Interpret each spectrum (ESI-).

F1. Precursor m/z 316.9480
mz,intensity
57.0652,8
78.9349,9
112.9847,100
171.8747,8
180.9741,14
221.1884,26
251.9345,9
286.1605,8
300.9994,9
Reads as inorganic or metal-containing ion. RT 258 s. CE 40.

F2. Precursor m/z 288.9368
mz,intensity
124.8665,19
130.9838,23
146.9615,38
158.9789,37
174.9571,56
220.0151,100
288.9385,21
Reads as inorganic or metal-containing ion. RT 259 s. CE 40.

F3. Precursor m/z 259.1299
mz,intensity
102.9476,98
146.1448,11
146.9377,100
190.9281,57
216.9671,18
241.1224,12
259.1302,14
Reads as inorganic or metal-containing ion. The spectrum may be mixed. RT 259 s. CE 40.

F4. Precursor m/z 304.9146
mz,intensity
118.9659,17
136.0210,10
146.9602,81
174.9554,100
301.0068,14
Reads as inorganic or metal-containing ion. A better scan would help confirm this. RT 259 s. CE 40.

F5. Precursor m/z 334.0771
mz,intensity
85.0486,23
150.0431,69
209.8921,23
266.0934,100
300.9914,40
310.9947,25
The ion is C11H13N5NaO6-. Another ion of the same compound would help confirm this. Much of the strong signal is not assigned to this ion. RT 259 s. CE 40.

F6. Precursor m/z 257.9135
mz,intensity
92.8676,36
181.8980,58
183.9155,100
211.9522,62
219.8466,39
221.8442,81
Reads as inorganic or metal-containing ion. RT 260 s. CE 40.

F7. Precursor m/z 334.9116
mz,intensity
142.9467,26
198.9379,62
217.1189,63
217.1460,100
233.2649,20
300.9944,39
Reads as inorganic or metal-containing ion. A better scan would help confirm this. RT 260 s. CE 40.

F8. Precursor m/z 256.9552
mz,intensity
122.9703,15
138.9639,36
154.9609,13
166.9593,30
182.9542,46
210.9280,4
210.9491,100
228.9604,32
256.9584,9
Reads as inorganic or metal-containing ion. RT 260 s. CE 40.

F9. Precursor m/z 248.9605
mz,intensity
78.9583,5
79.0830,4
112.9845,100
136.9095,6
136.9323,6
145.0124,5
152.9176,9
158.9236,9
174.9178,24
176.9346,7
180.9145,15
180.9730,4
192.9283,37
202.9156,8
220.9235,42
Reads as inorganic or metal-containing ion. RT 261 s. CE 40.

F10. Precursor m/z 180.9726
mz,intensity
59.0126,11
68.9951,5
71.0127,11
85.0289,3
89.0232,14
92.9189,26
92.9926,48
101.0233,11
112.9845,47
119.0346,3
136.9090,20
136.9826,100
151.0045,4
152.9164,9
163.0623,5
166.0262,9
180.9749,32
Reads as inorganic or metal-containing ion. RT 261 s. CE 40.

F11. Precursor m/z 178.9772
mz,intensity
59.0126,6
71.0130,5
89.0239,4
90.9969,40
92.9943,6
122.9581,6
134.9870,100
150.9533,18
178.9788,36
Neutral losses: CO2 to 134.9870. Formula: undetermined. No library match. RT 261 s. CE 40.

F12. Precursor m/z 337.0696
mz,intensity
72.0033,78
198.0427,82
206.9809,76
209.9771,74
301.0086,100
Ion formula probably C13H18ClO8-. Another ion of the same compound would help confirm this. Much of the strong signal is not assigned to this ion. RT 262 s. CE 40.

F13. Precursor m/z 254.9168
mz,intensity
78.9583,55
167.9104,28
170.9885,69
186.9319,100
Reads as inorganic or metal-containing ion. The spectrum may be mixed. RT 262 s. CE 40.

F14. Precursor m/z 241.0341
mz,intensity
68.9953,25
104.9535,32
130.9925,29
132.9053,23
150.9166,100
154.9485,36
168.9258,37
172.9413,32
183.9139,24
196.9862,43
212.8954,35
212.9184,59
Reads as inorganic or metal-containing ion. The spectrum may be mixed. RT 262 s. CE 40.

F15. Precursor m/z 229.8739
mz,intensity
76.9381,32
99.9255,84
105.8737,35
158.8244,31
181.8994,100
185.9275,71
Reads as inorganic or metal-containing ion. The spectrum may be mixed. RT 263 s. CE 40.

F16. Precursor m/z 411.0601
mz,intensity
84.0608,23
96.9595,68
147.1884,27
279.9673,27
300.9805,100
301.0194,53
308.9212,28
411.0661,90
Reads as inorganic or metal-containing ion. RT 263 s. CE 40.

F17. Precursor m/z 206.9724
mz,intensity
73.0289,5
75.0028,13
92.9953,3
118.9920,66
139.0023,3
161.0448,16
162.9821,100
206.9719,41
Neutral losses: CO2 to 162.9821. Formula: undetermined. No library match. The spectrum may be mixed. RT 263 s. CE 40.

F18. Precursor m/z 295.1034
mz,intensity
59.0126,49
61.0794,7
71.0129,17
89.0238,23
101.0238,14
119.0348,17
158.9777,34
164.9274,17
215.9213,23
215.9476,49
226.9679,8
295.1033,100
Ion formula probably C11H19O9-. A better scan would help confirm this. RT 263 s. CE 40.
Assigned peaks: m/z 295.1033 C11H19O9- precursor; m/z 158.9777 CH3O9-; m/z 119.0348 C4H7O4-; m/z 101.0238 C4H5O3-; m/z 89.0238 C3H5O3-; m/z 71.0129 C3H3O2-; m/z 59.0126 C2H3O2-

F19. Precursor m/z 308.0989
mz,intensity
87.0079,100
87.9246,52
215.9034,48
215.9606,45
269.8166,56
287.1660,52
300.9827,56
Ion formula probably C11H18NO9-. Much of the strong signal is not assigned to this ion. RT 264 s. CE 40.

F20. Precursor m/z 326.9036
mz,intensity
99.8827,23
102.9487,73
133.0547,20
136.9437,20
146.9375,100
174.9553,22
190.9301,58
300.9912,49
Reads as inorganic or metal-containing ion. RT 264 s. CE 40.

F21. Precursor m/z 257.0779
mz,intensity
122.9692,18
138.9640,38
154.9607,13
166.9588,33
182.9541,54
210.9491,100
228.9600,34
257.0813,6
Reads as inorganic or metal-containing ion. The spectrum may be mixed. RT 265 s. CE 40.

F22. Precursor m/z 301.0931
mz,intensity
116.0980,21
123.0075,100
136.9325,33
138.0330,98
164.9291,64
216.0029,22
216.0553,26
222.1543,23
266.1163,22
Ion formula probably C13H17O8-. RT 266 s. CE 40.

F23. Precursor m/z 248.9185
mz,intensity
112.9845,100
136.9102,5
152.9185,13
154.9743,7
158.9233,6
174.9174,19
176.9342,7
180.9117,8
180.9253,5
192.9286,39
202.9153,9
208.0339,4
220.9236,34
Reads as inorganic or metal-containing ion. The spectrum may be mixed. RT 266 s. CE 40.

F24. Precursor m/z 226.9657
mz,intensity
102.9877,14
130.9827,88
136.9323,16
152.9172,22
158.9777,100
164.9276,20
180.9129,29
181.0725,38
Reads as inorganic or metal-containing ion. The spectrum may be mixed. RT 266 s. CE 40.

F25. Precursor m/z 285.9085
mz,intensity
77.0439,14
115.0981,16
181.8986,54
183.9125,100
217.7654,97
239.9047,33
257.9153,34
Reads as inorganic or metal-containing ion. RT 266 s. CE 40.

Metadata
Sample origin: Triticum aestivum
Instrument: Thermo Q Exactive HF-X Orbitrap
Strain: Zhoumai 22
Material: grain
Extract: 80% methanol
Method: negative polarity, C18
Sample metadata: chromatography: Reversed phase; Thermo Hypersil GOLD C18 (100 x 2.1mm, 1.9um); cultivar: ZM22
Data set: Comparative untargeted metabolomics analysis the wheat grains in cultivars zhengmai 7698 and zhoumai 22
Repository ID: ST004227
